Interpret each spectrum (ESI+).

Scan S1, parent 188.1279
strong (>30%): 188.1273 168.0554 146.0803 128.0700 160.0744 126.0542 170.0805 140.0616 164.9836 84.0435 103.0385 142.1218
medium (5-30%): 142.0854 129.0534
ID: Ion formula probably C9H18NO3+. Retention 65 s.

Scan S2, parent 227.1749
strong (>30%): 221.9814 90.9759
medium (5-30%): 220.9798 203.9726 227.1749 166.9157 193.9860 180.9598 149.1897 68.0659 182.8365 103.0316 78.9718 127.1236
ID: Composition C12H23N2O2+; not identified further. A better scan would help confirm this. Some main peaks are unassigned, so the spectrum may be mixed. Retention 34 s.

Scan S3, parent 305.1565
strong (>30%): 305.1562 [C12H26NaO7+ (precursor)]
weak (<5%): 231.0830 [C8H16NaO6+] 247.0777 [C8H16NaO7+] 80.9472 172.9816
ID: Ion formula probably C12H26NaO7+. This ion alone may not settle the call. (p = 0.68). Retention 42 s.

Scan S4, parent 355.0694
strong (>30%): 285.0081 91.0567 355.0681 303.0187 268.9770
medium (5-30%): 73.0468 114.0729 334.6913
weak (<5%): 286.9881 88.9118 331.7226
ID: Reads as siloxane background ion. (p = 0.95). Retention 30 s.

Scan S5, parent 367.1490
strong (>30%): 367.1480 [C17H23N2O7+ (precursor)] 230.0801 [C13H12NO3+]
medium (5-30%): 349.1001 247.1067 [C13H15N2O3+] 229.0959 [C13H13N2O2+] 332.1104 [C17H18NO6+] 349.1380 [C17H21N2O6+] 350.1208 [C17H20NO7+] 321.1059 [C15H17N2O6+] 188.0697 [C11H10NO2+] 202.0851 [C12H12NO2+] 258.1107 [C15H16NO3+] 144.0802 [C10H10N+] 276.1216 [C15H18NO4+]
ID: Tentatively Tryptophan 2-C-mannoside, NC(Cc1c(C2OC(CO)C(O)C(O)C2O)[nH]c2ccccc12)C(=O)O (C17H22N2O7, [M+H]+). (p = 0.60). Retention 70 s.
Structure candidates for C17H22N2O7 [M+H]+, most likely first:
Tryptophan 2-C-mannoside, NC(Cc1c(C2OC(CO)C(O)C(O)C2O)[nH]c2ccccc12)C(=O)O, p=0.60
O=C(O)C1Cc2c([nH]c3ccccc23)C(C(O)C(O)C(O)C(O)CO)N1, p=0.10
1-beta-D-Glucopyranosyl-L-tryptophan, NC(Cc1cn(C2OC(CO)C(O)C(O)C2O)c2ccccc12)C(=O)O, p=0.06
something else, p=0.24

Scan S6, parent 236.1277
strong (>30%): 236.1266 [C13H18NO3+ (precursor)]
weak (<5%): 218.0799 218.1163 [C13H16NO2+] 208.0956 [C11H14NO3+] 190.0851 [C11H12NO2+] 176.0699 [C10H10NO2+] 192.1010 [C11H14NO2+] 152.0416 162.0904 [C10H12NO+] 208.1323 [C12H18NO2+] 176.1061 [C11H14NO+] 194.0799 [C10H12NO3+] 121.0755 146.0804 [C6H12NO3+]
ID: Ion formula probably C13H18NO3+. (p = 0.65). Retention 73 s.

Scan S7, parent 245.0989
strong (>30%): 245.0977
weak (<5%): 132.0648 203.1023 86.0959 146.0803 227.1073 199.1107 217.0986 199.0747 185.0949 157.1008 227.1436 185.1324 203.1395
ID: Low-mass fragments fit 157.1008 C12H13+, 86.0959 C5H12N+. Often a marker: 86.0959 (leucine or isoleucine immonium); isomers are possible. Retention 66 s.

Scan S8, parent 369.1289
strong (>30%): 351.1176 [C16H19N2O7+] 369.1263 [C16H21N2O8+ (precursor)]
medium (5-30%): 333.1086 323.1233 305.1133 351.1547 309.1063 [C14H17N2O6+] 319.0915 [C15H15N2O6+] 337.1035 352.1010 [C16H18NO8+] 307.1238 277.1180 351.0804 291.0977
ID: Ion C16H21N2O8+, likely [M+H]+ of C16H20N2O8; structure open. (p = 0.83). Retention 98 s.

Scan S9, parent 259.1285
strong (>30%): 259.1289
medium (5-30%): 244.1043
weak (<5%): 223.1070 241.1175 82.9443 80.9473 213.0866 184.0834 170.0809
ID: Mass differences fit 2 H2O to 223.1070. Formula candidates: C11H19N2O5+, score 0.42. Retention 41 s.

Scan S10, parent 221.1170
strong (>30%): 221.1158 [C13H17O3+ (precursor)] 165.0540 [C9H9O3+]
medium (5-30%): 179.1056 [C11H15O2+] 203.1050 [C13H15O2+] 193.1214 [C12H17O2+] 161.0958 [C11H13O+] 193.0855 [C11H13O3+]
weak (<5%): 175.1117 175.0746 [C11H11O2+] 203.0705 121.0648 [C8H9O+] 165.0902 [C10H13O2+] 135.0798 [C9H11O+] 61.8863
ID: Ion C13H17O3+, likely [M+H]+ of C13H16O3; structure open. (p = 0.76). Retention 28 s.

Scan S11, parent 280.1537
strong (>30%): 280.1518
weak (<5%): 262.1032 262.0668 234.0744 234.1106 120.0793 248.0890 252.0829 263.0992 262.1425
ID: Composition C15H22NO4+; not identified further. This ion alone may not settle the call. Retention 82 s.

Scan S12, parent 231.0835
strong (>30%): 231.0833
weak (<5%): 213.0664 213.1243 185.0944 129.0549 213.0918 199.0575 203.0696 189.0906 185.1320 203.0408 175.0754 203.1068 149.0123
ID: Ion formula probably C8H16NaO6+. This ion alone may not settle the call. Retention 58 s.

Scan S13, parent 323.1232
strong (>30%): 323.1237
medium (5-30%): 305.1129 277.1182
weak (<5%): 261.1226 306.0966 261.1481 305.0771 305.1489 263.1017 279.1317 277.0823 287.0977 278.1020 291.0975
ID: Mass differences fit NH3 to 306.0966, H2O to 305.1129, CH2O2 to 277.1182, C2H4O2 to 263.1017. Formula candidates: C13H21ClN4NaO2+, score 0.36. Retention 86 s.

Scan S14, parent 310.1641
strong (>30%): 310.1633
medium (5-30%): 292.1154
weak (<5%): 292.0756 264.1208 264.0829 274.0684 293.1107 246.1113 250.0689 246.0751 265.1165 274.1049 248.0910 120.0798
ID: Ion formula probably C16H24NO5+. Retention 84 s.

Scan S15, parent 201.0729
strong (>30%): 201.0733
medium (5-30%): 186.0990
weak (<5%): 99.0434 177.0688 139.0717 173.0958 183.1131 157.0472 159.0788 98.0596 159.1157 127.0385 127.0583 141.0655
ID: Ion formula probably C7H14NaO5+. The call may need more than this one scan. Retention 49 s.

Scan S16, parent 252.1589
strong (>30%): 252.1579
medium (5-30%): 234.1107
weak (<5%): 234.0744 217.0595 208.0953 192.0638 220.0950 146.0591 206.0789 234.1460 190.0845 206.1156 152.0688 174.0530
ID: Ion formula probably C14H22NO3+. Retention 77 s.

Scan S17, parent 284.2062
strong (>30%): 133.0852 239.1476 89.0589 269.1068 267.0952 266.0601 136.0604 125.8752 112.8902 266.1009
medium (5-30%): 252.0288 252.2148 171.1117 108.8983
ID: Composition C12H30NO6+; not identified further. A better scan would help confirm this. Retention 48 s.

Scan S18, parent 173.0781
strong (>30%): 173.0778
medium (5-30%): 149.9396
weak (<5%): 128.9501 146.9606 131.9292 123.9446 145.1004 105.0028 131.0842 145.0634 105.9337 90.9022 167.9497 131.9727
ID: Reads as inorganic or metal-containing ion. (p = 0.80). Retention 47 s.

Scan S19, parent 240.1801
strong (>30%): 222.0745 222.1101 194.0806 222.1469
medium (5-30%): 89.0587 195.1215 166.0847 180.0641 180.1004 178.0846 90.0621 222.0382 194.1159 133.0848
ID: Composition C10H26NO5+; not identified further. A better scan would help confirm this. Retention 83 s.

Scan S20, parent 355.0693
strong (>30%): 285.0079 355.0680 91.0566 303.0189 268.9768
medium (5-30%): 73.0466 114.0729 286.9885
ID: Reads as siloxane background ion. (p = 0.95). Retention 2 s.

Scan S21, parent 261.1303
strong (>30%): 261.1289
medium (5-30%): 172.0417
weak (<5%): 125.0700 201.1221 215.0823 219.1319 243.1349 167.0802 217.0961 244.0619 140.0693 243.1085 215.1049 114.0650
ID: Ion formula probably C10H22NaO6+. This ion alone may not settle the call. Retention 68 s.

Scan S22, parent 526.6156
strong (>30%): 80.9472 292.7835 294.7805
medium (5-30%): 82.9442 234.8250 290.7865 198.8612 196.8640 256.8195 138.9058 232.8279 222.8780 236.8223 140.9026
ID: Reads as inorganic or metal-containing ion. (p = 0.80). Retention 36 s.

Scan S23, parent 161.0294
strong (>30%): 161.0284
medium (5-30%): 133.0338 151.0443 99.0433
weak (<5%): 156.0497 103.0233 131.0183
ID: Reads as magnesium adduct ion (MgC4H9O5+). A better scan would help confirm this. (p = 0.91). Retention 38 s.

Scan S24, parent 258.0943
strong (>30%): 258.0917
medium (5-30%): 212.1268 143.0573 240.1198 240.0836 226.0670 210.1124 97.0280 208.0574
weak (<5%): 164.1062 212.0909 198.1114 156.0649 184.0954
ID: Ion formula probably C9H17NNaO6+. A better scan would help confirm this. Retention 54 s.

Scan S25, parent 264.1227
strong (>30%): 264.1212 [C14H18NO4+ (precursor)]
medium (5-30%): 246.1107 [C14H16NO3+]
weak (<5%): 246.0748 218.0788 [C12H12NO3+] 218.1138 247.0332 236.0906 [C12H14NO4+] 246.1487 222.1119 [C12H16NO3+] 247.1084 232.0958 [C13H14NO3+] 246.0392 220.1319 [C13H18NO2+] 190.0847 [C11H12NO2+]
ID: Ion C14H18NO4+, likely [M+H]+ of C14H17NO4; structure open. (p = 0.70). Retention 97 s.

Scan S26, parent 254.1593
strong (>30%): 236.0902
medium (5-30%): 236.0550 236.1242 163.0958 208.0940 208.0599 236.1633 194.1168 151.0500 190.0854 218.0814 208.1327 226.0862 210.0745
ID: Composition C10H24NO6+; not identified further. A better scan would help confirm this. Retention 88 s.

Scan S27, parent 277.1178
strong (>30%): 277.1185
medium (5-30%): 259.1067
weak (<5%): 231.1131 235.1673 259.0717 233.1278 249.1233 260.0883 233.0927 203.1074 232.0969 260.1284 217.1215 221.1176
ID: Reads as calcium adduct ion (CaC11H22N2O2Na+). (p = 0.65). Retention 91 s.

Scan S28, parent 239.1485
strong (>30%): 89.0591 [C4H9O2+] 133.0852 [C6H13O3+]
medium (5-30%): 239.1458 [C10H23O6+ (precursor)] 221.1136 177.1113 [C8H17O4+] 107.0700 [C4H11O3+]
weak (<5%): 179.1057 151.0964 [C6H15O4+] 165.0906
ID: Tentatively pentaethylene glycol, OCCOCCOCCOCCOCCO (C10H22O6, [M+H]+). Likely class: Organooxygen compounds. (p = 0.60). Retention 48 s.
Structure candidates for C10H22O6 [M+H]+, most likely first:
pentaethylene glycol, OCCOCCOCCOCCOCCO, p=0.60
something else, p=0.40

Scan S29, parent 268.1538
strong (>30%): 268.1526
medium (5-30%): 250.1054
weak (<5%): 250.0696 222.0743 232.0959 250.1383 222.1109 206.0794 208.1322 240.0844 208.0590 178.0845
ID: Composition C14H22NO4+; not identified further. This ion alone may not settle the call. Retention 94 s.

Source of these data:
Source given for the study: environmental samples
Acquired on: LTQ Orbitrap Elite
Study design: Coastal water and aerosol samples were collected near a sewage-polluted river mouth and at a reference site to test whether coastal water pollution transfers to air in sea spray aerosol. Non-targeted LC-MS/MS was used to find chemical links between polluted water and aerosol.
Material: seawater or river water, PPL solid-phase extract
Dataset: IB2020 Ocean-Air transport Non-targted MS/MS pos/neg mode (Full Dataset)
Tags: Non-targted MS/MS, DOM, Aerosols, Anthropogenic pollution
